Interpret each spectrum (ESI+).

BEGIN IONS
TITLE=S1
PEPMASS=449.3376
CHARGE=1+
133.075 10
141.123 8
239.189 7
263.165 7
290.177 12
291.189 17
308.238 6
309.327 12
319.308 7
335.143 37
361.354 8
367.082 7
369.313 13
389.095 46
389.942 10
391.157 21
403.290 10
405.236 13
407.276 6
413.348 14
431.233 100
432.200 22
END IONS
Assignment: Best ion formula, uncertain: C26H45N2O4+. A better scan would help confirm this. Much of the strong signal is not assigned to this ion. Observed at 1987 s.

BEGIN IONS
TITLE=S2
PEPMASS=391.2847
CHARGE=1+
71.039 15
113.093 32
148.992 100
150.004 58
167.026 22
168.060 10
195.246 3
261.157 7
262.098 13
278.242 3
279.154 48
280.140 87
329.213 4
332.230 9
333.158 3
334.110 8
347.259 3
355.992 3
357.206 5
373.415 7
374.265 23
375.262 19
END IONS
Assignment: Best ion formula, uncertain: C24H39O4+. A better scan would help confirm this. Much of the strong signal is not assigned to this ion. Observed at 1991 s.

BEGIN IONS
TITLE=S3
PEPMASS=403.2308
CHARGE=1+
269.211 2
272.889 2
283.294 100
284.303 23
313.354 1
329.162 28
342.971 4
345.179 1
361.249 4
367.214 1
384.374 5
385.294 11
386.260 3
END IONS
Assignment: Best ion formula, uncertain: C20H35O8+. A better scan would help confirm this. Much of the strong signal is not assigned to this ion. Observed at 1999 s.

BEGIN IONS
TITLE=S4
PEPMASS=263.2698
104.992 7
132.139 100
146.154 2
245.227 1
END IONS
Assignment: Best ion formula, uncertain: C14H35N2O2+. Observed at 2003 s.

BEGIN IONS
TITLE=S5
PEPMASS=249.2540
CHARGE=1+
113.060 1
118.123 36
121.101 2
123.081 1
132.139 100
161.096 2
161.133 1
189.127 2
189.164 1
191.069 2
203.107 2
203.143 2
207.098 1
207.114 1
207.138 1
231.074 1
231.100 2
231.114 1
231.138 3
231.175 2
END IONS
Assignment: Fragments with one fitting formula: 132.139 C7H18NO+, 118.123 C6H16NO+. Observed at 2007 s.

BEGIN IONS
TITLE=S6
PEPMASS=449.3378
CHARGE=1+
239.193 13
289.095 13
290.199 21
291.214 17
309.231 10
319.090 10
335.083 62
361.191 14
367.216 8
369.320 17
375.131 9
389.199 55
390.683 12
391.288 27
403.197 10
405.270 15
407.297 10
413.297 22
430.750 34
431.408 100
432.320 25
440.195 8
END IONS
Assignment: Best ion formula, uncertain: C26H45N2O4+. A better scan would help confirm this. Much of the strong signal is not assigned to this ion. Observed at 2012 s.

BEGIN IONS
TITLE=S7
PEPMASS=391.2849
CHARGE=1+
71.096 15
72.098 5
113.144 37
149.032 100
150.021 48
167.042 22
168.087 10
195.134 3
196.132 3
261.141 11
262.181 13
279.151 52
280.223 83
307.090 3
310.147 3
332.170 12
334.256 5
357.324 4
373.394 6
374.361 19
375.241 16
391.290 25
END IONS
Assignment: Best ion formula, uncertain: C24H39O4+. A better scan would help confirm this. Much of the strong signal is not assigned to this ion. Observed at 2018 s.

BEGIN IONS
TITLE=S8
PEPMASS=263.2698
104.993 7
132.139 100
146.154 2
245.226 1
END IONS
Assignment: Best ion formula, uncertain: C14H35N2O2+. Observed at 2031 s.

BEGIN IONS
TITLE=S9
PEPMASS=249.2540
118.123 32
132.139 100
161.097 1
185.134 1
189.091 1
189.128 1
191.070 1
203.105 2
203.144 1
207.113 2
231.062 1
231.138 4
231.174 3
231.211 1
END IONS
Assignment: Fragments with one fitting formula: 132.139 C7H18NO+, 118.123 C6H16NO+. Observed at 2033 s.

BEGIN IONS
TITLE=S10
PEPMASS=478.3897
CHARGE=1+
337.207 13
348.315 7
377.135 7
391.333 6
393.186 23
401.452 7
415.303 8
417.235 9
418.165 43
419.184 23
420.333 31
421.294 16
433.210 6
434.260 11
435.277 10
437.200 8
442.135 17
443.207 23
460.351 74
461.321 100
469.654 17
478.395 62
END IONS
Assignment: Best ion formula, uncertain: C29H52NO4+. A better scan would help confirm this. Much of the strong signal is not assigned to this ion. Observed at 2035 s.

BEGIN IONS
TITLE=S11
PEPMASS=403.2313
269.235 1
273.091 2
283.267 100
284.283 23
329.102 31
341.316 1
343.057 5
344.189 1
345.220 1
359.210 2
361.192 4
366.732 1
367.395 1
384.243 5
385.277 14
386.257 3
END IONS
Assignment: Best ion formula, uncertain: C20H35O8+. A better scan would help confirm this. Much of the strong signal is not assigned to this ion. Observed at 2042 s.

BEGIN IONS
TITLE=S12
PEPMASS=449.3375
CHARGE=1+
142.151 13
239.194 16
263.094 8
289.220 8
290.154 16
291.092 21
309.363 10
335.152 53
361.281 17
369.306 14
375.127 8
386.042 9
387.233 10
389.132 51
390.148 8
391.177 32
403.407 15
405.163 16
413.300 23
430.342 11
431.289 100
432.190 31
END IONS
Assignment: Best ion formula, uncertain: C26H45N2O4+. A better scan would help confirm this. Much of the strong signal is not assigned to this ion. Observed at 2042 s.

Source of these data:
Organism or sample type: Homo sapiens
Instrument: LTQ Velos ETD
Study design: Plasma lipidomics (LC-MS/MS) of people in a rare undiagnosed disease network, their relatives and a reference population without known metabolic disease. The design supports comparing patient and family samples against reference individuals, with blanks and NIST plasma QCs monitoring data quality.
This injection: clinical group: reference population, no known metabolic disease; material: blood plasma; method: LC-MS/MS lipidomics positive mode
Title: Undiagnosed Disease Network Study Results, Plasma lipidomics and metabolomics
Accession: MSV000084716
